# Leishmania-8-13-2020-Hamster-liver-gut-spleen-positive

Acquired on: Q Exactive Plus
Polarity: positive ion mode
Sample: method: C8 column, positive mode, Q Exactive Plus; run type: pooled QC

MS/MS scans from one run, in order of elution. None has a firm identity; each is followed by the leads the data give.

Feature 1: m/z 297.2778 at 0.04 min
55.055  685 <C4H7+> | 57.071  517 <C4H9+> | 67.055  440 <C5H7+> | 69.071  999 <C5H9+>
71.086  330 <C5H11+> | 79.055  298 <C6H7+> | 81.070  633 <C6H9+> | 83.086  680 <C6H11+>
85.102  179 <C6H13+> | 93.070  361 <C7H9+> | 95.086  618 <C7H11+> | 97.065  243 <C6H9O+>
97.102  396 <C7H13+> | 107.086  365 <C8H11+> | 109.101  323 <C8H13+> | 111.117  265 <C8H15+>
121.101  493 <C9H13+> | 135.117  474 <C10H15+> | 149.133  300 <C11H17+> | 247.241  450
265.253  373 <C18H33O+ (CH4O lost)> | 279.232  184
-> Tentatively the lipid FA 18:1 methyl ester (C19H36O2, [M+H]+). (p = 0.64)

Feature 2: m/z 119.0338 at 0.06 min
55.019  189 <C3H3O+ (CH2O2 + H2O lost)> | 57.034  57 <C3H5O+ (CH2O3 lost)> | 61.029  184 <C2H5O2+ (C2H2O2 lost)> | 71.013  100 <C3H3O2+ (CH4O2 lost)>
73.029  758 <C3H5O2+ (CH2O2 lost)> | 73.085  117 | 79.055  50 | 83.013  129 <C4H3O2+ (2 H2O lost)>
89.024  86 <C3H5O3+ (CH2O lost)> | 91.055  999 | 101.024  339 <C4H5O3+ (H2O lost)> | 119.034  324 <C4H7O4+ (precursor)>
-> C4H7O4+; most likely C4H6O4 as [M+H]+. No structure assigned. (p = 0.89)

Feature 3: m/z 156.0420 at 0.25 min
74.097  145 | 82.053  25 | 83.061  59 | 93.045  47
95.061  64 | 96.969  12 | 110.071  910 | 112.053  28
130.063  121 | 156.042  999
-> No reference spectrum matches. Formula: undetermined. Fragments with one fitting formula: 93.045 C5H5N2+.

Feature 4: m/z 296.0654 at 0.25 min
60.081  24 | 71.073  21 | 86.097  246 <C5H12N+> | 104.107  999 <C5H14NO+ choline>
236.992  358 <C5H11KO6P+ from *CCOP(=O)([O-])OCC(O)CO> | 296.065  673 <C8H20KNO6P+ (precursor)>
-> Likely Glycero-3-phosphocholine, C[N+](C)(C)CCOP(=O)([O-])OCC(O)CO (C8H20NO6P, [M+K]+). Likely class: Glycerophospholipids. (p = 0.87).
Candidates for C8H20NO6P [M+K]+, with the chance of each: Glycero-3-phosphocholine, C[N+](C)(C)CCOP(=O)([O-])OCC(O)CO, p=0.87; none of these, p=0.13

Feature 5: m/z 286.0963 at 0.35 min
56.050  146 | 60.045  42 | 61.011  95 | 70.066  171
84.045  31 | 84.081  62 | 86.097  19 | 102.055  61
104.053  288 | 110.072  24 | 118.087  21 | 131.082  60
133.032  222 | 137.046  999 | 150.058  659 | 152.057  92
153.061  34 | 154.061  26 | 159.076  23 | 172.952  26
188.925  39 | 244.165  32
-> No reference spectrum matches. Candidate ion formulas, none certain: C10H16N5O3S+, score 0.50. Fragments with one fitting formula: 131.082 C5H11N2O2+, 102.055 C4H8NO2+, 84.081 C5H10N+, 70.066 C4H8N+, 56.050 C3H6N+.

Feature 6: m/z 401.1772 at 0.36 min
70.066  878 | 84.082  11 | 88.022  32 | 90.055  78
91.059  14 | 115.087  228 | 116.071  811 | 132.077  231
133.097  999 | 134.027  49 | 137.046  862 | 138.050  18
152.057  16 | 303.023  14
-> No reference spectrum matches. Candidate ion formulas, none certain: C15H25N6O7+, score 0.17. Fragments with one fitting formula: 133.097 C5H13N2O2+, 116.071 C5H10NO2+, 115.087 C5H11N2O+, 90.055 C3H8NO2+, 70.066 C4H8N+.

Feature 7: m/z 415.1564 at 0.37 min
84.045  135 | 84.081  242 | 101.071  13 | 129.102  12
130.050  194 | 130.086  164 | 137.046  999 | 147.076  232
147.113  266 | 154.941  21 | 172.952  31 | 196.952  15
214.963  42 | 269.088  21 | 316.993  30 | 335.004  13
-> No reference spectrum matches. Candidate ion formulas, none certain: C15H23N6O8+, score 0.31. Fragments with one fitting formula: 147.113 C6H15N2O2+, 147.076 C5H11N2O3+, 130.050 C5H8NO3+, 84.081 C5H10N+, 84.045 C4H6NO+.

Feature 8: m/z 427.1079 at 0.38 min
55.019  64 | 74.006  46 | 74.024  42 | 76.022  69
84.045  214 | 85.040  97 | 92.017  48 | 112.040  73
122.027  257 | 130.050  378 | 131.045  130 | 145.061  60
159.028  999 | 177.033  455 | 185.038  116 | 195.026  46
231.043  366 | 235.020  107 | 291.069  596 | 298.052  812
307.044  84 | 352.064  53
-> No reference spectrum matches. Formula: undetermined. Fragments with one fitting formula: 145.061 C5H9N2O3+, 130.050 C5H8NO3+, 112.040 C5H6NO2+, 85.040 C3H5N2O+, 84.045 C4H6NO+, 55.019 C3H3O+.

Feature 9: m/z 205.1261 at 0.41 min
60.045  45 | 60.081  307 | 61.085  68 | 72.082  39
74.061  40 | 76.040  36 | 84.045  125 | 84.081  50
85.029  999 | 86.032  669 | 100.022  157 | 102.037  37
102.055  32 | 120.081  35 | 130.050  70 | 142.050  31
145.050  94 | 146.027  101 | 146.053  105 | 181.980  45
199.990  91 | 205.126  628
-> Composition C9H18NO4+; not identified further. The selected precursor is its M+1 isotope peak. (p = 0.96)

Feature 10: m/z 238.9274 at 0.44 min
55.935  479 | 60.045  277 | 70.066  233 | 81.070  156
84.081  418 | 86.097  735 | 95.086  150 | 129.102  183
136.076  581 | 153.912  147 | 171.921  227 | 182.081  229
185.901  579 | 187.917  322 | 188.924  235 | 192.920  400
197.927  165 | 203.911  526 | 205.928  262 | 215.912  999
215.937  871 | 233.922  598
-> Reads as inorganic or metal-containing ion. (p = 0.80)

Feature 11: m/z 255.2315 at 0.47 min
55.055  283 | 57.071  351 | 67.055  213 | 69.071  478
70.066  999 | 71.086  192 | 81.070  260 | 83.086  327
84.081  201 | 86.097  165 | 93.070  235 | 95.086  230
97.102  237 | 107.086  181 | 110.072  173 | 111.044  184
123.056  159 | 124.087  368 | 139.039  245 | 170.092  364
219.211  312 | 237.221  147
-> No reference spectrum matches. Formula: undetermined. Losses from the precursor: H2O to 237.221, 2 H2O to 219.211. Fragments with one fitting formula: 110.072 C5H8N3+, 97.102 C7H13+, 95.086 C7H11+, 83.086 C6H11+, 81.070 C6H9+, 71.086 C5H11+, 69.071 C5H9+, 67.055 C5H7+, 57.071 C4H9+, 55.055 C4H7+.

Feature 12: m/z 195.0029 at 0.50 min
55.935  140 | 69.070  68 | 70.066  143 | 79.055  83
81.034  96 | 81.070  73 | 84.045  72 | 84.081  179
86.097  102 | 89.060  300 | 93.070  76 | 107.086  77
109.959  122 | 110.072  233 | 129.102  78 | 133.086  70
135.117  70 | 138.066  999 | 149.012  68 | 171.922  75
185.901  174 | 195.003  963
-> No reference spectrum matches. Formula: undetermined.

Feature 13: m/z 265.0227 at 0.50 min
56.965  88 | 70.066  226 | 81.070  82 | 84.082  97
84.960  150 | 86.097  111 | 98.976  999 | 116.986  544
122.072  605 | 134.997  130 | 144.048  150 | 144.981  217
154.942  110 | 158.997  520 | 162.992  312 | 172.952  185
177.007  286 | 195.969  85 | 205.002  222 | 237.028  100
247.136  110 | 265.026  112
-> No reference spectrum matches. Formula: undetermined. Losses from the precursor: CO to 237.028, C2H4O2 to 205.002, C6H12O6 to 84.960. Fragments with one fitting formula: 84.082 C5H10N+, 70.066 C4H8N+.

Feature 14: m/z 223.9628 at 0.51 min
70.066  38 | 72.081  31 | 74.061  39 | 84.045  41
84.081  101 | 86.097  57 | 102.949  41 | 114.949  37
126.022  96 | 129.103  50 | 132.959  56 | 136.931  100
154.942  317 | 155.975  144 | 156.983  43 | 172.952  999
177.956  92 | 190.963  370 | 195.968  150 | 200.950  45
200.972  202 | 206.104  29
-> Reads as inorganic or metal-containing ion. (p = 0.80)

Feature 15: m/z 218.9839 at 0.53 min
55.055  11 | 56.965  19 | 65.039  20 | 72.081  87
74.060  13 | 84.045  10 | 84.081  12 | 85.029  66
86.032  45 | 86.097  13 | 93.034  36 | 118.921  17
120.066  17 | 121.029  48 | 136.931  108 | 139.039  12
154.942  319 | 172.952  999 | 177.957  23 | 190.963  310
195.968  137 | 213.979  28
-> Reads as inorganic or metal-containing ion. (p = 0.80)

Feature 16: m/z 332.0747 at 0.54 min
69.034  23 | 70.066  44 <C4H8N+> | 72.081  42 <C4H10N+> | 79.055  24
81.034  88 <C5H5O+> | 84.045  28 | 84.081  60 <C5H10N+> | 85.029  80 <C4H5O2+>
86.097  58 <C5H12N+> | 98.985  50 <H4O4P+> | 105.034  56 <C7H5O+> | 116.071  23
129.103  25 | 130.050  23 | 136.062  999 | 149.060  157
159.028  28 | 171.066  28 | 188.925  23 | 211.916  47
229.926  27 | 314.084  110
-> Likely Deoxyadenosine monophosphate, Nc1ncnc2c1ncn2C1CC(O)C(COP(=O)(O)O)O1 or a close isomer (C10H14N5O6P, [M+H]+). Likely class: Purine nucleotides. (p = 0.73).
Candidates for C10H14N5O6P [M+H]+, with the chance of each: Deoxyadenosine monophosphate, Nc1ncnc2c1ncn2C1CC(O)C(COP(=O)(O)O)O1, p=0.27; Nc1ncnc2c1ncn2C1CC(OP(=O)(O)O)C(CO)O1, p=0.09; oxetanocin A 4-(dihydrogen phosphate), Nc1ncnc2c1ncn2C1OC(COP(=O)(O)O)C1CO, p=0.04; none of these, p=0.60

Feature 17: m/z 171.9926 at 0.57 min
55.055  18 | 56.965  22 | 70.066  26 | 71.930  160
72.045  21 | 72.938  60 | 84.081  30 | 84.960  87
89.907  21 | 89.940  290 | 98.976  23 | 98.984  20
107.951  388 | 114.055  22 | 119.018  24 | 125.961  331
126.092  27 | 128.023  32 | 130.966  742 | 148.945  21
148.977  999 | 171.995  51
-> Reads as inorganic or metal-containing ion. (p = 0.80)

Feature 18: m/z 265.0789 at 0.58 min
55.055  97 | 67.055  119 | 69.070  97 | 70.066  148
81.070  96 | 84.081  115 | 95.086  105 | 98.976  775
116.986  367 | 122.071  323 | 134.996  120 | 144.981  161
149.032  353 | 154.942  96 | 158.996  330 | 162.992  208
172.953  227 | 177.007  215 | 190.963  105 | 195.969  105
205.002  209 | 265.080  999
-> Composition C10H14N2NaO5+; not identified further. A better scan would help confirm this.

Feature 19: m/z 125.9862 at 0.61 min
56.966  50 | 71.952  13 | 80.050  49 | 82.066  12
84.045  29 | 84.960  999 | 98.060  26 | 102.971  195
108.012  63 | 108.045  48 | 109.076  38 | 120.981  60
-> Likely calcium adduct ion: CaC3H4NO2+. (p = 0.65)

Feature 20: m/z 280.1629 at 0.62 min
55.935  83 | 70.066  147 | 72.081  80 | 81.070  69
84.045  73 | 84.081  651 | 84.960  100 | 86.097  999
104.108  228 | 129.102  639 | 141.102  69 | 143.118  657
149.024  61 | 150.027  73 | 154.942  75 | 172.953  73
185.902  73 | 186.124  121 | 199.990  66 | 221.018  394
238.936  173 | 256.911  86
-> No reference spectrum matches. Formula: undetermined. Fragments with one fitting formula: 104.108 C5H14NO+, 86.097 C5H12N+, 84.081 C5H10N+, 84.045 C4H6NO+, 81.070 C6H9+, 72.081 C4H10N+, 70.066 C4H8N+.

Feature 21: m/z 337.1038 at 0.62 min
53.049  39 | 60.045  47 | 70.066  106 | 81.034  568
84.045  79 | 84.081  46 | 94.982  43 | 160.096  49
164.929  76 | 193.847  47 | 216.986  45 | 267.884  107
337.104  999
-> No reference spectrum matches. Formula: undetermined. Fragments with one fitting formula: 84.081 C5H10N+, 84.045 C4H6NO+, 81.034 C5H5O+, 70.066 C4H8N+.

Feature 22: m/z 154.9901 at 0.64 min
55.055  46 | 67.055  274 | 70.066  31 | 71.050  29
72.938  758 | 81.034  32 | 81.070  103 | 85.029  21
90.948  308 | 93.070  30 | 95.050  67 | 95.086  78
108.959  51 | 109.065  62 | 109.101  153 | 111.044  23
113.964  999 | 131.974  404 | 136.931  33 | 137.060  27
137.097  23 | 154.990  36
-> Likely iron adduct ion: FeC4H7N2O+. (p = 0.94)
